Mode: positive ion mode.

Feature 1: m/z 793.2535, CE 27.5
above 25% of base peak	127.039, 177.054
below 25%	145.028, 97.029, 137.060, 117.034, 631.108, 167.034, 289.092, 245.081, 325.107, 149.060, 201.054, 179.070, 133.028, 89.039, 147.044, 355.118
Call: By mass alone: 127.039 C6H7O3+, 97.029 C5H5O2+.

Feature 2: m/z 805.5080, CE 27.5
above 25% of base peak	291.195 [C18H27O3+], 67.055 [C5H7+], 109.065 [C7H9O+], 95.050 [C6H7O+], 625.445 [C39H61O6+ (C6H12O6 lost)], 135.080 [C9H11O+], 79.055 [C6H7+], 81.070 [C6H9+], 91.055 [C7H7+], 335.257 [C21H35O3+], 273.184 [C18H25O2+], 93.070 [C7H9+]
below 25%	95.086 [C7H11+], 113.060 [C6H9O2+], 105.070 [C8H9+], 107.086 [C8H11+], 57.034 [C3H5O+], 131.086 [C10H11+]
Call: Ion formula probably C45H73O12+. Confidence 0.53.

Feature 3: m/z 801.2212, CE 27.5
above 25% of base peak	331.081 [C17H15O7+], 301.034 [C15H9O7+]
below 25%	316.057 [C16H12O7+•], 345.096 [C18H17O7+], 153.018 [C7H5O4+], 273.039 [C14H9O6+], 315.050 [C16H11O7+], 228.041, 256.036, 299.055, 231.028, 149.023, 164.046, 284.031, 332.084, 271.060, 330.073, 177.054
Call: Ion formula probably C38H41O19+. Confidence 0.59.

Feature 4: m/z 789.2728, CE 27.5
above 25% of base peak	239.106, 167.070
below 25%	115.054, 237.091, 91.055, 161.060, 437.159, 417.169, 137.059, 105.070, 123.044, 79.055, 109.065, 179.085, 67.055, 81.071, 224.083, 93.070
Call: By mass alone: 123.044 C7H7O2+, 115.054 C9H7+, 109.065 C7H9O+, 105.070 C8H9+, 91.055 C7H7+, 79.055 C6H7+.

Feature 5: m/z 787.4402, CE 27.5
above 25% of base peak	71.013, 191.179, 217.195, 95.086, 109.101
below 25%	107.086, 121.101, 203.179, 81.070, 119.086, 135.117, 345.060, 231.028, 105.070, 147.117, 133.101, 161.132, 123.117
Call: By mass alone: 161.132 C12H17+, 147.117 C11H15+, 135.117 C10H15+, 133.101 C10H13+, 123.117 C9H15+, 121.101 C9H13+, 119.086 C9H11+, 109.101 C8H13+, 107.086 C8H11+, 105.070 C8H9+, 95.086 C7H11+, 81.070 C6H9+.

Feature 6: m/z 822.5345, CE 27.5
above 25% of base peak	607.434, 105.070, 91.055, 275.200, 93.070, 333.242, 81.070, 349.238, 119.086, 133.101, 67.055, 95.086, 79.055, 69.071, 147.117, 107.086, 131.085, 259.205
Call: By mass alone: 147.117 C11H15+, 133.101 C10H13+, 131.085 C10H11+, 119.086 C9H11+, 107.086 C8H11+, 105.070 C8H9+, 95.086 C7H11+, 93.070 C7H9+, 91.055 C7H7+, 81.070 C6H9+. Possible markers: 91.055 (benzyl or tropylium).

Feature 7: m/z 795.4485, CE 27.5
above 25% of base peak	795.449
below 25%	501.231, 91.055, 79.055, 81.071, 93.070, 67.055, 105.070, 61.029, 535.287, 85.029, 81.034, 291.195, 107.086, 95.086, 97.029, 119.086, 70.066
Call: By mass alone: 119.086 C9H11+, 107.086 C8H11+, 105.070 C8H9+, 97.029 C5H5O2+, 95.086 C7H11+, 93.070 C7H9+, 91.055 C7H7+. Possible markers: 91.055 (benzyl or tropylium).

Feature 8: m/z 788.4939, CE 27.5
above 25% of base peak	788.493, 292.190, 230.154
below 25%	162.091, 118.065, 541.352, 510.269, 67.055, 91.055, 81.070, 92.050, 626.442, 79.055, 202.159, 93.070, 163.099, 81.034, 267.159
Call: By mass alone: 118.065 C8H8N+, 93.070 C7H9+, 92.050 C6H6N+, 91.055 C7H7+, 81.070 C6H9+, 79.055 C6H7+.

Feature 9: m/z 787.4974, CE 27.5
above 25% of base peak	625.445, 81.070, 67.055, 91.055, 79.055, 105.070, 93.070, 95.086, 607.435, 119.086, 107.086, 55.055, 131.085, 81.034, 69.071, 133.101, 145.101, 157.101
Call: Losses from the precursor: C6H10O5 to 625.445, C6H12O6 to 607.435. By mass alone: 157.101 C12H13+, 145.101 C11H13+, 133.101 C10H13+, 131.085 C10H11+, 119.086 C9H11+, 107.086 C8H11+, 105.070 C8H9+, 95.086 C7H11+, 93.070 C7H9+, 91.055 C7H7+, 81.070 C6H9+, 81.034 C5H5O+. Possible markers: 91.055 (benzyl or tropylium).

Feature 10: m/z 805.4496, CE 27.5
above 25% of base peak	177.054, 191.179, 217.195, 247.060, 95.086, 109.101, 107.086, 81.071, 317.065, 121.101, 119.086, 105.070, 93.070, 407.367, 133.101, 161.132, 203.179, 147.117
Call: By mass alone: 161.132 C12H17+, 147.117 C11H15+, 133.101 C10H13+, 121.101 C9H13+, 119.086 C9H11+, 109.101 C8H13+, 107.086 C8H11+, 105.070 C8H9+, 95.086 C7H11+, 93.070 C7H9+.

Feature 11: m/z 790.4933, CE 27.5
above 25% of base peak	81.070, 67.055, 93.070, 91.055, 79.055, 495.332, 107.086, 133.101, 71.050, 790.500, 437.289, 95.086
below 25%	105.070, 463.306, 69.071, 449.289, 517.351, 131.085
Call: By mass alone: 133.101 C10H13+, 131.085 C10H11+, 107.086 C8H11+, 105.070 C8H9+, 95.086 C7H11+, 93.070 C7H9+, 91.055 C7H7+, 79.055 C6H7+. Possible markers: 91.055 (benzyl or tropylium).

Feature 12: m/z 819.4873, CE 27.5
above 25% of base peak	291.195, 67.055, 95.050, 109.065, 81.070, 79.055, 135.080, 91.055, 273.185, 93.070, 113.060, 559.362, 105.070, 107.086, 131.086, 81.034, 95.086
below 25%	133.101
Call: By mass alone: 135.080 C9H11O+, 133.101 C10H13+, 131.086 C10H11+, 113.060 C6H9O2+, 109.065 C7H9O+, 107.086 C8H11+, 105.070 C8H9+, 95.086 C7H11+, 95.050 C6H7O+, 93.070 C7H9+, 91.055 C7H7+, 81.070 C6H9+, 81.034 C5H5O+, 79.055 C6H7+. Possible markers: 91.055 (benzyl or tropylium).

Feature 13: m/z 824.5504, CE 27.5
above 25% of base peak	609.450, 105.070 [C8H9+], 93.070 [C7H9+], 79.055 [C6H7+], 81.070 [C6H9+], 67.055 [C5H7+], 91.055 [C7H7+], 95.086 [C7H11+], 119.086 [C9H11+], 131.085 [C10H11+], 133.101 [C10H13+], 107.086 [C8H11+], 145.101 [C11H13+]
below 25%	117.070 [C9H9+], 121.101 [C9H13+], 157.101 [C12H13+], 147.117 [C11H15+], 159.117 [C12H15+]
Call: Ion formula probably C45H78NO12+. Confidence 0.51.

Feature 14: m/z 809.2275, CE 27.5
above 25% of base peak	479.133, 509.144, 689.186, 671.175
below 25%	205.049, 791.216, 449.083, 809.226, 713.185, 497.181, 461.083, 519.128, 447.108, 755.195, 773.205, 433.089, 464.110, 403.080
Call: Losses from the precursor: H2O to 791.216, 3 H2O to 755.195.

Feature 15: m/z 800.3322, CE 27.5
above 25% of base peak	177.054 [C10H9O3+], 97.029 [C5H5O2+], 145.028 [C9H5O2+], 95.050 [C6H7O+], 167.034 [C8H7O4+]
below 25%	191.143 [C13H19O+], 291.086 [C15H15O6+], 117.034 [C8H5O+], 135.080 [C9H11O+], 133.101 [C10H13+], 173.132 [C13H17+], 109.065 [C7H9O+], 245.081 [C14H13O4+], 209.153 [C13H21O2+], 149.060 [C9H9O2+], 105.070 [C8H9+], 81.070 [C6H9+], 107.086 [C8H11+]
Call: C37H54NO18+; most likely C37H50O18 as [M+NH4]+. No structure assigned. Confidence 0.88.

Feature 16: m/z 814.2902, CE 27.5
above 25% of base peak	177.054 [C10H9O3+], 97.029 [C5H5O2+], 145.028 [C9H5O2+]
below 25%	167.034 [C8H7O4+], 117.034 [C8H5O+], 291.086 [C15H15O6+], 117.070 [C9H9+], 245.081 [C14H13O4+], 149.060 [C9H9O2+], 137.060 [C8H9O2+], 157.065 [C11H9O+], 89.039 [C7H5+], 189.091 [C12H13O2+], 149.023 [C8H5O3+], 217.086 [C13H13O3+], 65.039, 93.034, 129.070
Call: Ion formula probably C40H48NO17+. Confidence 0.83.

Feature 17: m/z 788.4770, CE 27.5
above 25% of base peak	67.055 [C5H7+], 79.055 [C6H7+], 81.070 [C6H9+], 93.070 [C7H9+], 91.055 [C7H7+], 475.306 [C28H43O6+], 105.070 [C8H9+], 281.174 [C16H25O4+], 435.274 [C25H39O6+], 555.367, 107.086 [C8H11+], 95.086 [C7H11+], 119.086 [C9H11+], 147.117 [C11H15+], 55.055 [C4H7+], 109.101 [C8H13+], 133.101 [C10H13+], 69.071 [C5H9+]
Call: C40H70NO14+; most likely C40H66O14 as [M+NH4]+. No structure assigned. Confidence 0.81.

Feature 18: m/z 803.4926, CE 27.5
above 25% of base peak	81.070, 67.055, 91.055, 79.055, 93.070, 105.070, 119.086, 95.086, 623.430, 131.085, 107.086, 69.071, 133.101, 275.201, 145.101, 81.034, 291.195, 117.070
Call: Losses from the precursor: C6H12O6 to 623.430. By mass alone: 145.101 C11H13+, 133.101 C10H13+, 131.085 C10H11+, 119.086 C9H11+, 117.070 C9H9+, 107.086 C8H11+, 105.070 C8H9+, 95.086 C7H11+, 93.070 C7H9+, 91.055 C7H7+. Possible markers: 91.055 (benzyl or tropylium).

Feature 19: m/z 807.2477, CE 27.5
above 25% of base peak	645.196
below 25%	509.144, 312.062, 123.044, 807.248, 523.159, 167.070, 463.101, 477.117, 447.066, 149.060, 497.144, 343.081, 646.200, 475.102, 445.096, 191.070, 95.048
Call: Losses from the precursor: C6H10O5 to 645.196. By mass alone: 123.044 C7H7O2+.

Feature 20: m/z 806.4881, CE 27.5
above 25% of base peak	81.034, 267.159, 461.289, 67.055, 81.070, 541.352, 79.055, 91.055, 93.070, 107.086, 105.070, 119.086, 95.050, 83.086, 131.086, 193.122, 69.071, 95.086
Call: By mass alone: 131.086 C10H11+, 119.086 C9H11+, 107.086 C8H11+, 105.070 C8H9+, 95.086 C7H11+, 95.050 C6H7O+, 93.070 C7H9+, 91.055 C7H7+, 83.086 C6H11+, 81.070 C6H9+, 81.034 C5H5O+, 79.055 C6H7+. Possible markers: 91.055 (benzyl or tropylium).

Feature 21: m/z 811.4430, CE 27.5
above 25% of base peak	811.444 [precursor]
below 25%	501.231 [C22H38NaO11+], 91.055 [C7H7+], 79.055 [C6H7+], 551.282 [C27H44NaO10+], 81.070 [C6H9+], 67.055 [C5H7+], 93.070 [C7H9+], 105.070 [C8H9+], 81.034 [C5H5O+], 85.029 [C4H5O2+], 97.029 [C5H5O2+], 69.034 [C4H5O+], 61.029 [C2H5O2+], 95.050 [C6H7O+], 95.086 [C7H11+], 119.085 [C9H11+], 283.152 [C13H24NaO5+]
Call: Ion formula probably C40H68NaO15+. Confidence 0.56.

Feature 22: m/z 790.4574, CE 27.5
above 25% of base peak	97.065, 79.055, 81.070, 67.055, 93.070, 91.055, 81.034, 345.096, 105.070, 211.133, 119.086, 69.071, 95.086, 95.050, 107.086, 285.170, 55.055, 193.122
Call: By mass alone: 119.086 C9H11+, 107.086 C8H11+, 105.070 C8H9+, 97.065 C6H9O+, 95.086 C7H11+, 95.050 C6H7O+, 93.070 C7H9+, 91.055 C7H7+. Possible markers: 91.055 (benzyl or tropylium).

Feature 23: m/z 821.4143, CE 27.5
above 25% of base peak	85.029 [C4H5O2+], 97.029 [C5H5O2+], 61.029 [C2H5O2+], 335.258 [C21H35O3+], 91.039 [C3H7O3+], 127.039 [C6H7O3+], 81.070 [C6H9+], 67.055 [C5H7+], 145.049 [C6H9O4+]
below 25%	95.086 [C7H11+], 69.034 [C4H5O+], 81.034 [C5H5O+], 73.029 [C3H5O2+], 93.070 [C7H9+], 57.034 [C3H5O+], 163.060 [C6H11O5+], 261.221 [C18H29O+], 79.055 [C6H7+]
Call: Ion formula probably C39H65O18+. Confidence 0.56.

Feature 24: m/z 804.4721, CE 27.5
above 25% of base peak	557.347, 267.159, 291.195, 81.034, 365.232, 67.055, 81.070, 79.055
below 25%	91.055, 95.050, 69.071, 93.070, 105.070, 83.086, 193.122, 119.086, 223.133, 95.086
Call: By mass alone: 119.086 C9H11+, 105.070 C8H9+, 95.086 C7H11+, 95.050 C6H7O+, 93.070 C7H9+, 91.055 C7H7+, 83.086 C6H11+, 81.070 C6H9+, 81.034 C5H5O+. Possible markers: 91.055 (benzyl or tropylium).

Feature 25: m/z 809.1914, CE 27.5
above 25% of base peak	495.128 [C26H23O10+], 689.149 [C35H29O15+ (C4H8O4 lost)], 671.139 [C35H27O14+ (C4H10O5 lost)]
below 25%	445.092 [C25H17O8+], 195.029 [C9H7O5+], 165.018 [C8H5O4+], 153.018 [C7H5O4+], 773.170 [C39H33O17+ (2 H2O lost)], 183.029 [C8H7O5+], 755.158 [C39H31O16+ (3 H2O lost)], 415.043, 737.149 [C39H29O15+ (H8O4 lost)], 219.029 [C11H7O5+], 205.049 [C11H9O4+], 191.034 [C10H7O4+], 245.044 [C13H9O5+], 85.029 [C4H5O2+], 315.071 [C13H15O9+]
Call: Ion formula probably C39H37O19+. Confidence 0.57.
